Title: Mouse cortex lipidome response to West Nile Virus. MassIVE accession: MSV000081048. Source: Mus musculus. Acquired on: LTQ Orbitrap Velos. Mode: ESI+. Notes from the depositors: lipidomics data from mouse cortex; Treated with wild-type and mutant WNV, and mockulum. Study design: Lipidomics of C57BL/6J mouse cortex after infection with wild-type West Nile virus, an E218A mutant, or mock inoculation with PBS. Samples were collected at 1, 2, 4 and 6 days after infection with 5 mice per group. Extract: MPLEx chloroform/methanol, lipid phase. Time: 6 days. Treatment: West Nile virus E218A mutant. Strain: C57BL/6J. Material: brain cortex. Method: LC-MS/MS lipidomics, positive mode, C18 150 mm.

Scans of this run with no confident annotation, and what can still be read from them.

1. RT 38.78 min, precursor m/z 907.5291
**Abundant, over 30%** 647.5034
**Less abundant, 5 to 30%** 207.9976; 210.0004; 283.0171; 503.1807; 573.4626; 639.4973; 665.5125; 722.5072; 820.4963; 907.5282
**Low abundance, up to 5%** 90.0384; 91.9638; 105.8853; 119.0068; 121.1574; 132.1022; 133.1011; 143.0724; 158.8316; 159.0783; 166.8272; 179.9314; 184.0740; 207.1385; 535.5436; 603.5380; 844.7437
Ion formula probably C49H80O13P+.
Peak assignments: 503.1807 C26H32O8P+ | 573.4626 C33H66O5P+ | 907.5282 precursor

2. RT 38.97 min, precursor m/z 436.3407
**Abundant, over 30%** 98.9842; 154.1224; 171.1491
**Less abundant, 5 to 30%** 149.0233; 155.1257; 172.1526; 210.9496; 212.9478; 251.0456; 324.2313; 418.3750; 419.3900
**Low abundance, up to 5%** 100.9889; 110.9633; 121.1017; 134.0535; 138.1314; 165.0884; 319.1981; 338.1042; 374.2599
Ion formula probably C26H46NO4+. A better scan would help confirm this. Much of the strong signal is not assigned to this ion.

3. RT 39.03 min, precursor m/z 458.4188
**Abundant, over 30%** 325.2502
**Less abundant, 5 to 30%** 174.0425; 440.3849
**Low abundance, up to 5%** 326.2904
The ion is C27H56NO4+. A better scan would help confirm this. Much of the strong signal is not assigned to this ion.

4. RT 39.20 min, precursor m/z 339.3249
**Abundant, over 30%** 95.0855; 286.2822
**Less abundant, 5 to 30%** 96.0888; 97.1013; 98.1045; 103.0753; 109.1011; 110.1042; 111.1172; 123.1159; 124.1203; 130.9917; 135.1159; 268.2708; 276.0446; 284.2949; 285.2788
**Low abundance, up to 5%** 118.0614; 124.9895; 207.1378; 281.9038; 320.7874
The ion is C22H43O2+. A better scan would help confirm this.
Peak assignments: 95.0855 C7H11+ | 97.1013 C7H13+ | 103.0753 C5H11O2+ | 109.1011 C8H13+ | 111.1172 C8H15+ | 123.1159 C9H15+ | 135.1159 C10H15+ | 285.2788 C18H37O2+ (C4H6 lost)

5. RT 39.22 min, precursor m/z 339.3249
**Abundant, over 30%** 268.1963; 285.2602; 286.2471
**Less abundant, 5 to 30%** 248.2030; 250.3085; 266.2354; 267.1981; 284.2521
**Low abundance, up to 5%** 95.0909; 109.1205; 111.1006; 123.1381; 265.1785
The ion is C22H43O2+. A better scan would help confirm this. Much of the strong signal is not assigned to this ion.

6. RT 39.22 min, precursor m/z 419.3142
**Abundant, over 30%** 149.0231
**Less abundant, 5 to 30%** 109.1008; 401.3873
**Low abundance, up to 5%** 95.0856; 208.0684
Ion C26H43O4+, likely [M+H]+ of C26H42O4; structure open.
Peak assignments: 95.0856 C7H11+ | 109.1008 C8H13+ | 149.0231 C8H5O3+
Ranked candidates for C26H42O4 [M+H]+: Diisononyl phthalate, CC(C)CCCCCCOC(=O)c1ccccc1C(=O)OCCCCCCC(C)C 9% | Octyl decyl phthalate, CCCCCCCCCCOC(=O)c1ccccc1C(=O)OCCCCCCCC 5% | 1-O-dodecyl 2-O-(4-methylpentyl) benzene-1,2-dicarboxylate, CCCCCCCCCCCCOC(=O)c1ccccc1C(=O)OCCCC(C)C 4% | Dinonyl phthalate, CCCCCCCCCOC(=O)c1ccccc1C(=O)OCCCCCCCCC 4% | Di(2-nonyl) phthalate, CCCCCCCC(C)OC(=O)c1ccccc1C(=O)OC(C)CCCCCCC 3% | something else 75%

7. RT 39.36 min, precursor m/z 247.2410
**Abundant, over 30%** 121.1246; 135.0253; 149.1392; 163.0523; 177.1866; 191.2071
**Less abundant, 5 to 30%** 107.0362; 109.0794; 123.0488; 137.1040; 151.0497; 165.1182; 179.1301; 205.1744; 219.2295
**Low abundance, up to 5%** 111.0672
The ion is C18H31+. A better scan would help confirm this. Much of the strong signal is not assigned to this ion.

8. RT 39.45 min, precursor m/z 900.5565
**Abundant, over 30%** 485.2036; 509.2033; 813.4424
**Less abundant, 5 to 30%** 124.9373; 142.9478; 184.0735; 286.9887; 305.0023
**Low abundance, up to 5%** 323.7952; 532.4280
Ion formula probably C47H83NO13P+. Another ion of the same compound would help confirm this.

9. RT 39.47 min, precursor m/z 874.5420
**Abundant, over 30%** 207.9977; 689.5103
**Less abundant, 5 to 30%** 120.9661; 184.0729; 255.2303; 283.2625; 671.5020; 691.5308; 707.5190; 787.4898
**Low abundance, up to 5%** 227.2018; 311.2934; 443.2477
Ion formula probably C45H81NO13P+. Another ion of the same compound would help confirm this.
Peak assignments: 184.0729 C5H15NO4P+ | 283.2625 C18H35O2+ | 671.5020 C38H72O7P+ | 689.5103 C38H74O8P+ | 707.5190 C38H76O9P+

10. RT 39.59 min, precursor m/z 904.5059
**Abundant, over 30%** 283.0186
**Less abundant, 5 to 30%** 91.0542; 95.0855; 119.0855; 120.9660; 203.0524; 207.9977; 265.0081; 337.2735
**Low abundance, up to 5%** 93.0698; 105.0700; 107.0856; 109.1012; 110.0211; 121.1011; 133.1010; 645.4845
By mass alone: 119.0855 C9H11+, 95.0855 C7H11+, 91.0542 C7H7+. No formula scored well. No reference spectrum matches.

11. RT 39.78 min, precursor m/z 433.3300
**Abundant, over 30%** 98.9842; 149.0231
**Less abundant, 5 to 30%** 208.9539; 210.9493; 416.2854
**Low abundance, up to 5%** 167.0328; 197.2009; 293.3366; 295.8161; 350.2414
Ion formula probably C27H45O4+.
Peak assignments: 149.0231 C8H5O3+
Ranked candidates for C27H44O4 [M+H]+: 2-O-decyl 1-O-nonyl benzene-1,2-dicarboxylate, CCCCCCCCCCOC(=O)c1ccccc1C(=O)OCCCCCCCCC 16% | something else 84%

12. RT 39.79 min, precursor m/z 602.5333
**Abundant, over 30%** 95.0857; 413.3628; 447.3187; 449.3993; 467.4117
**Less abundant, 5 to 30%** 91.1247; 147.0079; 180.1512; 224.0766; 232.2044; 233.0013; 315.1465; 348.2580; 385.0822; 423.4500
By mass alone: 95.0857 C7H11+. Tentative formulas, best first: C35H72NO6+ (33% of fragment height). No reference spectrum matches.

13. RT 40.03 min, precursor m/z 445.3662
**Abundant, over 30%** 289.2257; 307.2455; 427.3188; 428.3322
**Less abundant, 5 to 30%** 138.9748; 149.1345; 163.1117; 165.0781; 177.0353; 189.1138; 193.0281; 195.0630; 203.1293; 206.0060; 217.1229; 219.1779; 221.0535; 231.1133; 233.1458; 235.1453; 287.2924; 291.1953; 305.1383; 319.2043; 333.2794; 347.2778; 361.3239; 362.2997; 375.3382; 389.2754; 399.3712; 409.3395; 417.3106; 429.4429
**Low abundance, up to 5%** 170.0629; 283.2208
Ion formula probably C29H49O3+. A better scan would help confirm this. Much of the strong signal is not assigned to this ion.

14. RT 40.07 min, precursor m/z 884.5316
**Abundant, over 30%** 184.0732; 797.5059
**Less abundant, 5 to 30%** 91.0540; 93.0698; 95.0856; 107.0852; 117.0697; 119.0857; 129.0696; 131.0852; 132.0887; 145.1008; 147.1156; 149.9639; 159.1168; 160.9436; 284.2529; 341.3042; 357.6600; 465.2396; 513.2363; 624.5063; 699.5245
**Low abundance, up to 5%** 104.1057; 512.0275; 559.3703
By mass alone: 159.1168 C12H15+, 145.1008 C11H13+, 131.0852 C10H11+, 129.0696 C10H9+, 119.0857 C9H11+, 117.0697 C9H9+, 107.0852 C8H11+, 95.0856 C7H11+, 93.0698 C7H9+, 91.0540 C7H7+. No formula scored well. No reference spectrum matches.

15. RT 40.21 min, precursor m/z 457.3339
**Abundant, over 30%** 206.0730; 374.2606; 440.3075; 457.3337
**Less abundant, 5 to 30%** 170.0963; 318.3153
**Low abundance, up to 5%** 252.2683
Precursor loses NH3 to 440.3075. By mass alone: 170.0963 C12H12N+. Tentative formulas, best first: C29H46ClN2+ (93% of fragment height). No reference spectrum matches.

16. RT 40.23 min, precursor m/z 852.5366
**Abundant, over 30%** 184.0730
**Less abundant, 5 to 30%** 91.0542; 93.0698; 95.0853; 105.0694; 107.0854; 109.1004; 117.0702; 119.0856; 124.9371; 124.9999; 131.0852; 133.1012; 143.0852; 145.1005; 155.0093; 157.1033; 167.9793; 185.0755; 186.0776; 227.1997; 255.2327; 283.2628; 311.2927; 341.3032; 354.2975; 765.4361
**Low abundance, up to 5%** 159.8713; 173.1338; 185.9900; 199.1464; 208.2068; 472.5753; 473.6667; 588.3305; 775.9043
Ion formula probably C46H79NO11P+.
Peak assignments: 91.0542 C7H7+ | 93.0698 C7H9+ | 95.0853 C7H11+ | 105.0694 C8H9+ | 107.0854 C8H11+ | 109.1004 C8H13+ | 117.0702 C9H9+ | 119.0856 C9H11+ | 124.9999 C2H6O4P+ | 131.0852 C10H11+ | 133.1012 C10H13+ | 143.0852 C11H11+ | 145.1005 C11H13+ | 184.0730 C5H15NO4P+ | 227.1997 C14H27O2+ | 255.2327 C16H31O2+ | 283.2628 C18H35O2+ | 765.4361 C41H66O11P+ (C5H13N lost)
